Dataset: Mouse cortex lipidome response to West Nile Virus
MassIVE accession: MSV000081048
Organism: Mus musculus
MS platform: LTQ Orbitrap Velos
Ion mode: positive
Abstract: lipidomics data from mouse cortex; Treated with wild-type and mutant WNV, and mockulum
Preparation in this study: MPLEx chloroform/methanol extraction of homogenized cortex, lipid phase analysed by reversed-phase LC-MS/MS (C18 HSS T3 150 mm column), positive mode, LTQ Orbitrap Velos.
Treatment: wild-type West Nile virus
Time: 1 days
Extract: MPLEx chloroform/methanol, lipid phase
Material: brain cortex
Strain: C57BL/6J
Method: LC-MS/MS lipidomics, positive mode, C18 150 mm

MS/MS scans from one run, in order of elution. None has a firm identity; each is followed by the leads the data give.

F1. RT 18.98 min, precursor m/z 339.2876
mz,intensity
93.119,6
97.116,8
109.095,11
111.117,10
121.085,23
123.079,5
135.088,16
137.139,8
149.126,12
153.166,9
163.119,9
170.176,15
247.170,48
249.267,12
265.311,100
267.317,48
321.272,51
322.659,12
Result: Composition C21H39O3+; not identified further. This scan alone may not settle the call. Much of the strong signal is not assigned to this ion.

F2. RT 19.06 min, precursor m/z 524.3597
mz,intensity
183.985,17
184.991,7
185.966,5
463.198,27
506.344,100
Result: Ion formula probably C26H53NO7P+. The selected precursor is its M+2 isotope peak.

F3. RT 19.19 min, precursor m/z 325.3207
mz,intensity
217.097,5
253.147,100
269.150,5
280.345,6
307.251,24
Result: Ion formula probably C20H41N2O+. This scan alone may not settle the call. Much of the strong signal is not assigned to this ion.

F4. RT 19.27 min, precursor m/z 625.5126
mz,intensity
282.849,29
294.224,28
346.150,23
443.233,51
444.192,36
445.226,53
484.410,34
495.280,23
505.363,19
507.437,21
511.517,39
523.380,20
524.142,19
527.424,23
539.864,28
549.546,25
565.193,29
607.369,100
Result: Ion formula probably C36H69N2O6+. This ion alone may not settle the call.

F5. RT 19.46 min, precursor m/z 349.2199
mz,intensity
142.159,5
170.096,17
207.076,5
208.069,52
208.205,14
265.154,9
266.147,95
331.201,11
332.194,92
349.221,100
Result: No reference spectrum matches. Ranked ion formulas (unconfirmed): C16H30N4NaO3+ 0.25. Losses from the precursor: NH3 to 332.194. Fragments with one fitting formula: 142.159 C9H20N+.

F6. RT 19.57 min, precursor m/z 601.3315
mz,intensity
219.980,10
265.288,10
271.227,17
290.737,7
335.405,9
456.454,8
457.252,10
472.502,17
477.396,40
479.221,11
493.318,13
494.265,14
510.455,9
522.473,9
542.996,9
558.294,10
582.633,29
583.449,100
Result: Ion formula probably C27H54O12P+. This ion alone may not settle the call.

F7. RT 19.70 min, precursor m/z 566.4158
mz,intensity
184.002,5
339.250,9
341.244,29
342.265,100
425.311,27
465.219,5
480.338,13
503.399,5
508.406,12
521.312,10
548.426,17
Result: Ion formula probably C29H61NO7P+. This scan alone may not settle the call.

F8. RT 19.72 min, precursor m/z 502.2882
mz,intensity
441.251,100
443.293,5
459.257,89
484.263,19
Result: Composition C23H46NNaO7P+; not identified further. This scan alone may not settle the call. Much of the strong signal is not assigned to this ion.

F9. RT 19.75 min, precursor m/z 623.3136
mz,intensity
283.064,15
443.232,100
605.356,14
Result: Tentatively the lipid LPI 18:0 (C27H53O12P, [M+Na]+). This scan alone may not settle the call.

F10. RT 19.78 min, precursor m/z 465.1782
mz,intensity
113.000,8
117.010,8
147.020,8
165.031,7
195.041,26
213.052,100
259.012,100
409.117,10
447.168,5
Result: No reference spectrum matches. Ranked ion formulas (unconfirmed): C20H35O8P2+ 0.61. Top candidate: [M+H]+ of C20H34O8P2. Under C20H35O8P2+: assigned ions: 447.168 C20H33O7P2+, 409.117 C16H27O8P2+, 259.012 C6H13O7P2+, 195.041 C6H12O5P+, 165.031 C5H10O4P+, 147.020 C5H8O3P+, 113.000 CH6O4P+.

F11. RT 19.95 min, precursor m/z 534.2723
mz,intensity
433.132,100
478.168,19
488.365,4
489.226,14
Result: Ion formula probably C34H36N3O3+. This scan alone may not settle the call. Much of the strong signal is not assigned to this ion.

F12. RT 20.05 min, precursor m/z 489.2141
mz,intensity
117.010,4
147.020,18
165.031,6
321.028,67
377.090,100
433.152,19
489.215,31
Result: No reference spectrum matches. Ranked ion formulas (unconfirmed): C23H39O7P2+ 0.38; C28H35NaO4P+ 0.09. Losses from the precursor: C4H8 to 433.152.

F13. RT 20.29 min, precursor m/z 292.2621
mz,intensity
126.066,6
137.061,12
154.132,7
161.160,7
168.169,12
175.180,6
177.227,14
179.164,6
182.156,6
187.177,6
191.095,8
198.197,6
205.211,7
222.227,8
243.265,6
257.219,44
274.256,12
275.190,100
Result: Ion formula probably C19H34NO+. Much of the strong signal is not assigned to this ion.

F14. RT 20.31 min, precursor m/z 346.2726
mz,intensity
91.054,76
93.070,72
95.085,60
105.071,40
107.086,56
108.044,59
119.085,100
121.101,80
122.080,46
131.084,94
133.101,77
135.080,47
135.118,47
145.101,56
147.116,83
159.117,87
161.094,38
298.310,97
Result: Composition C22H36NO2+; not identified further. This scan alone may not settle the call.
Annotated peaks: m/z 91.054 C7H7+ | m/z 93.070 C7H9+ | m/z 95.085 C7H11+ | m/z 107.086 C8H11+ | m/z 108.044 C6H6NO+ | m/z 119.085 C9H11+ | m/z 121.101 C9H13+ | m/z 131.084 C10H11+ | m/z 133.101 C10H13+ | m/z 135.080 C9H11O+ | m/z 145.101 C11H13+ | m/z 147.116 C11H15+ | m/z 159.117 C12H15+

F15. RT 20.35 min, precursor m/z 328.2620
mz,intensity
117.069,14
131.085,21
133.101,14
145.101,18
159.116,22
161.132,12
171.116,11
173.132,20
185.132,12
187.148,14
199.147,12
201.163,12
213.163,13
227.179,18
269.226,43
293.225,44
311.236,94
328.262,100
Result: Ion formula probably C22H34NO+.
Annotated peaks: m/z 117.069 C9H9+ | m/z 131.085 C10H11+ | m/z 133.101 C10H13+ | m/z 145.101 C11H13+ | m/z 159.116 C12H15+ | m/z 161.132 C12H17+ | m/z 171.116 C13H15+ | m/z 173.132 C13H17+ | m/z 185.132 C14H17+ | m/z 187.148 C14H19+ | m/z 199.147 C15H19+ | m/z 201.163 C15H21+ | m/z 213.163 C16H21+ | m/z 227.179 C17H23+ | m/z 269.226 C20H29+ loss of C2H5NO | m/z 293.225 C22H29+ loss of H2O + NH3 | m/z 311.236 C22H31O+ loss of NH3 | m/z 328.262 C22H34NO+ (precursor)

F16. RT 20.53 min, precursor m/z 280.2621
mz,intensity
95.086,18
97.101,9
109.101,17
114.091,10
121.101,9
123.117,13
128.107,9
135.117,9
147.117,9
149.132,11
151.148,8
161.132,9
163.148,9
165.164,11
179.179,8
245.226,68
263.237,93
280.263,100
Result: Tentatively the lipid FA 18:2 amide (C18H33NO, [M+H]+).
Annotated peaks: m/z 95.086 C7H11+ | m/z 97.101 C7H13+ | m/z 109.101 C8H13+ | m/z 114.091 C6H12NO+ | m/z 121.101 C9H13+ | m/z 123.117 C9H15+ | m/z 128.107 C7H14NO+ | m/z 135.117 C10H15+ | m/z 147.117 C11H15+ | m/z 149.132 C11H17+ | m/z 151.148 C11H19+ | m/z 163.148 C12H19+ | m/z 165.164 C12H21+ | m/z 179.179 C13H23+ | m/z 245.226 C18H29+ loss of H2O + NH3 | m/z 263.237 C18H31O+ loss of NH3 | m/z 280.263 C18H34NO+ (precursor)

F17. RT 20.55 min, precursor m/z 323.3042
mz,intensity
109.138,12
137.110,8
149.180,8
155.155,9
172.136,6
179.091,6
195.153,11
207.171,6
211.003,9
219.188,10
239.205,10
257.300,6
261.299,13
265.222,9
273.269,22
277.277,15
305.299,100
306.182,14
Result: Ion formula probably C20H39N2O+. Much of the strong signal is not assigned to this ion.

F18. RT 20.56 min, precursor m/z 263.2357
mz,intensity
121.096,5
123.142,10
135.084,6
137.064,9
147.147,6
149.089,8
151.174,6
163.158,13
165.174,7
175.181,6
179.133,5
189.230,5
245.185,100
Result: Composition C18H31O+; not identified further. This scan alone may not settle the call. Much of the strong signal is not assigned to this ion.

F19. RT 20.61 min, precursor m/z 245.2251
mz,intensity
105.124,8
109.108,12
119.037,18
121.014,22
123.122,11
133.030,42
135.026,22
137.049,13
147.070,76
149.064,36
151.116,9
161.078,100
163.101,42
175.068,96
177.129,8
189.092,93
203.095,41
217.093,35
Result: Composition C18H29+; not identified further. This scan alone may not settle the call. Much of the strong signal is not assigned to this ion.

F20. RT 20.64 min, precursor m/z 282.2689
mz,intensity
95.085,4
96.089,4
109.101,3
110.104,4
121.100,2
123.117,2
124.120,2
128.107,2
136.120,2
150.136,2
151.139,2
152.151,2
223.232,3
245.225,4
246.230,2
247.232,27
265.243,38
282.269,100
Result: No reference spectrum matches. No formula scored well. Losses from the precursor: NH3 to 265.243, H2O + NH3 to 247.232.

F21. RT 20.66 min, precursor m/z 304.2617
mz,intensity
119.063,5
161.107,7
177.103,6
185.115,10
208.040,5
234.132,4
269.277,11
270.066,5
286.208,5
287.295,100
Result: Composition C20H34NO+; not identified further. This scan alone may not settle the call. Much of the strong signal is not assigned to this ion.

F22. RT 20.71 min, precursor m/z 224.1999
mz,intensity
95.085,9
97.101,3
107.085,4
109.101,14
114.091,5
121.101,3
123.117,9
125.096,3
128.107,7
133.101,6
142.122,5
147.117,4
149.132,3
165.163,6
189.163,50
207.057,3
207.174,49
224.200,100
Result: Tentatively the lipid FA 14:2 amide (C14H25NO, [M+H]+).
Annotated peaks: m/z 95.085 C7H11+ | m/z 97.101 C7H13+ | m/z 107.085 C8H11+ | m/z 109.101 C8H13+ | m/z 114.091 C6H12NO+ | m/z 121.101 C9H13+ | m/z 123.117 C9H15+ | m/z 125.096 C8H13O+ loss of C6H13N | m/z 128.107 C7H14NO+ loss of C7H12 | m/z 142.122 C8H16NO+ loss of C6H10 | m/z 147.117 C11H15+ loss of C3H11NO | m/z 149.132 C11H17+ loss of C3H9NO | m/z 165.163 C12H21+ loss of C2H5NO | m/z 189.163 C14H21+ loss of H2O + NH3 | m/z 207.174 C14H23O+ loss of NH3 | m/z 224.200 C14H26NO+ (precursor)

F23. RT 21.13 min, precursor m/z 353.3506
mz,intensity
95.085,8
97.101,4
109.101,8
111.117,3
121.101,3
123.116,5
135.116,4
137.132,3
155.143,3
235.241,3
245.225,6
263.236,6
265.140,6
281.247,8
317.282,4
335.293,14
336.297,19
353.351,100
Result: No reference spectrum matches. No formula scored well. Fragments with one fitting formula: 155.143 C10H19O+, 137.132 C10H17+, 135.116 C10H15+, 123.116 C9H15+, 121.101 C9H13+, 111.117 C8H15+, 109.101 C8H13+, 97.101 C7H13+, 95.085 C7H11+.

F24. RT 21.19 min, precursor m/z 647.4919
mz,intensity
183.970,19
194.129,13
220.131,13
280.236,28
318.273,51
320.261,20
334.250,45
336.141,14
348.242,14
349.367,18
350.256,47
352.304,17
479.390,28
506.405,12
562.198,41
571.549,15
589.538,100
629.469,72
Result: Ion formula probably C36H68N2NaO6+. This scan alone may not settle the call.

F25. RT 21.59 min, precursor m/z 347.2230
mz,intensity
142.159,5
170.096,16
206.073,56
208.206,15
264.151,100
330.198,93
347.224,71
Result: Ion formula probably C21H32ClN2+.
Annotated peaks: m/z 142.159 C9H20N+ | m/z 170.096 C12H12N+ | m/z 206.073 C12H13ClN+ | m/z 208.206 C14H26N+ | m/z 264.151 C16H23ClN+ loss of C5H9N | m/z 330.198 C21H29ClN+ loss of NH3 | m/z 347.224 C21H32ClN2+ (precursor)
